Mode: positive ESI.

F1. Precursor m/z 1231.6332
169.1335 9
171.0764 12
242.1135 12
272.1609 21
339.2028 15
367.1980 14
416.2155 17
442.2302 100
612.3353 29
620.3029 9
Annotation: By mass alone: 171.0764 C7H11N2O3+, 169.1335 C9H17N2O+. RT = 188 s

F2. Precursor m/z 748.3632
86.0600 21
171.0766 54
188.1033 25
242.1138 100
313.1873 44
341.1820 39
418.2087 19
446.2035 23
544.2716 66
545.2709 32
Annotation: By mass alone: 171.0766 C7H11N2O3+, 86.0600 C4H8NO+. RT = 188 s

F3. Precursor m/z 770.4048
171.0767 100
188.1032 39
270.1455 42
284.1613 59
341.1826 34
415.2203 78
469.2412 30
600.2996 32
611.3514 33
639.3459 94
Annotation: By mass alone: 171.0767 C7H11N2O3+. RT = 189 s

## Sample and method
Organism or sample type: Burkholderia
Mass spectrometer: Orbitrap ID-X
Study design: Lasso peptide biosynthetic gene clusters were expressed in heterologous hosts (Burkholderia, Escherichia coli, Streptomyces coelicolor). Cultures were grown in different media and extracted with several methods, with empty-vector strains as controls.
Sample metadata: medium: 2S4G; method: Orbitrap ID-X LC-MS/MS; extract: butanol
Title: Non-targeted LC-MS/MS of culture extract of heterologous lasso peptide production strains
